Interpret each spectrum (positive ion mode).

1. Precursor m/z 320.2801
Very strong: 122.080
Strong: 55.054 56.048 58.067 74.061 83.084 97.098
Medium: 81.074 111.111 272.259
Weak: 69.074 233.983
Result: Best ion formula, uncertain: C17H38NO4+. This scan alone may not settle the call. Retention 22.3 min.

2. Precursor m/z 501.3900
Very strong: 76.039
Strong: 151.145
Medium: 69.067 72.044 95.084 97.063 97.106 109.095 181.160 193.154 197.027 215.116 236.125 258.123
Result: Best ion formula, uncertain: C27H53N2O6+. This scan alone may not settle the call. Confidence 0.69. Retention 22.4 min.
Peak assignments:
193.154 C8H21N2O3+
76.039 C2H6NO2+
72.044 C3H6NO+

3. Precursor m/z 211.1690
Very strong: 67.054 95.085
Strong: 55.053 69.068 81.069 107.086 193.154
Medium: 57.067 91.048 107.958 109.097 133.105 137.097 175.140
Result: C13H23O2+; most likely C13H22O2 as [M+H]+. No structure assigned. Confidence 0.71. Retention 22.4 min.
Structure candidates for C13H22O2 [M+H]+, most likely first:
1,5-Dimethyl-1-vinylhex-4-enyl propionate, C=CC(C)(CCC=C(C)C)OC(=O)CC (0.28)
Bornyl propanoate, CCC(=O)OC1CC2CCC1(C)C2(C)C (0.13)
ethyl (2E)-3-ethyl-7-methylocta-2,6-dienoate, CCOC(=O)C=C(CC)CCC=C(C)C (0.07)
Hydroxymethylpentylcyclohexenecarboxaldehyde, CC(C)(O)CCCC1=CCC(C=O)CC1 (0.03)
other (0.49)
Peak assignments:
107.086 C8H11+
95.085 C7H11+
81.069 C6H9+
67.054 C5H7+
55.053 C4H7+

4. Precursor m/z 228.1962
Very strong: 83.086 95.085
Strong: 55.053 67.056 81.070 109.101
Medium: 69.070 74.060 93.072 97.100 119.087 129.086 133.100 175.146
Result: Composition C13H26NO2+; not identified further. This scan alone may not settle the call. Confidence 0.98. Retention 22.5 min.
Peak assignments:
133.100 C10H13+
109.101 C8H13+
95.085 C7H11+
83.086 C6H11+
81.070 C6H9+
74.060 C3H8NO+
69.070 C5H9+

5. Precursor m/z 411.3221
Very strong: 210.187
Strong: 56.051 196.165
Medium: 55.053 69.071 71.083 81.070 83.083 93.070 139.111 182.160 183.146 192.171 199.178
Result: Best ion formula, uncertain: C23H43N2O4+. This scan alone may not settle the call. Retention 22.8 min.

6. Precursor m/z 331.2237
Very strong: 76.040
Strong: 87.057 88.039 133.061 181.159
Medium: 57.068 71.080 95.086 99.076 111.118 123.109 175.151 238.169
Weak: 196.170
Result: Composition C16H31N2O5+; not identified further. This scan alone may not settle the call. Retention 22.9 min.

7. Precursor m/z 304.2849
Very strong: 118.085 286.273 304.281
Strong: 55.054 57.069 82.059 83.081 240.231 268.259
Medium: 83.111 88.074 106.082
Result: Precursor loses H2O to 286.273. By mass alone: 57.069 C4H9+, 55.054 C4H7+. No confident formula. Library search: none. Retention 23.6 min.

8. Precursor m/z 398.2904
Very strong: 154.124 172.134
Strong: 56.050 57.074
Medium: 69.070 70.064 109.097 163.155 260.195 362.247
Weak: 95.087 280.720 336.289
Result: Composition C22H40NO5+; not identified further. This scan alone may not settle the call. Much of the strong signal is not assigned to this ion. Retention 23.8 min.

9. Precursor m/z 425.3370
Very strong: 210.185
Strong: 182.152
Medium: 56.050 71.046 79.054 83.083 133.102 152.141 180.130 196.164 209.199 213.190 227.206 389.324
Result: Best ion formula, uncertain: C24H45N2O4+. This scan alone may not settle the call. Confidence 0.76. Retention 24.0 min.
Peak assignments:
210.185 C13H24NO+
79.054 C6H7+
56.050 C3H6N+

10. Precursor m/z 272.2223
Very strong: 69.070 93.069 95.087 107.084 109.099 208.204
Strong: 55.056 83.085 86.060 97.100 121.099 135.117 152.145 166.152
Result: Composition C15H30NO3+; not identified further. Much of the strong signal is not assigned to this ion. Retention 24.4 min.

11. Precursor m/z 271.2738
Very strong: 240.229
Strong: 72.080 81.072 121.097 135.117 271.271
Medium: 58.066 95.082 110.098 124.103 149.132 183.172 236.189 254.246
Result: Composition C16H35N2O+; not identified further. This scan alone may not settle the call. Much of the strong signal is not assigned to this ion. Retention 24.5 min.

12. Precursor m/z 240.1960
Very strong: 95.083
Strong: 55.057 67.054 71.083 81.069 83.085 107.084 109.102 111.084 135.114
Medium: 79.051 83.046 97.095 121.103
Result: Composition C14H26NO2+; not identified further. This scan alone may not settle the call. Much of the strong signal is not assigned to this ion. Retention 24.5 min.

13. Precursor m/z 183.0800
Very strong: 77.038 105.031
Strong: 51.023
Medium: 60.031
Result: C13H11O+; most likely C13H10O as [M+H]+. No structure assigned. Much of the strong signal is not assigned to this ion. Retention 24.7 min.

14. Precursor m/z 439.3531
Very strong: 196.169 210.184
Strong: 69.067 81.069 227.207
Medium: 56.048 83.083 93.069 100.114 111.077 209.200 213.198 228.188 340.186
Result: Best ion formula, uncertain: C25H47N2O4+. Confidence 0.88. Retention 24.8 min.
Peak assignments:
210.184 C13H24NO+
209.200 C13H25N2+
196.169 C12H22NO+
93.069 C7H9+
81.069 C6H9+
56.048 C3H6N+

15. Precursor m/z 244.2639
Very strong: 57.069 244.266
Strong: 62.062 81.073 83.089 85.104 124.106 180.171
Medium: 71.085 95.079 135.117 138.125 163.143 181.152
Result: By mass alone: 71.085 C5H11+, 57.069 C4H9+. No confident formula. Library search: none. Retention 24.9 min.

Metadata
Sample origin: Vibrio cholerae
Acquired on: 6530A Q-TOF LC/MS
Strain: O1 El Tor A1552 smooth variant
Medium: Lysogeny Broth
Data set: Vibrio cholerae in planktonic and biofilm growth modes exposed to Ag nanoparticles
Keywords: vibrio cholerae, silver nanoparticles, planktonic, biofilm
Repository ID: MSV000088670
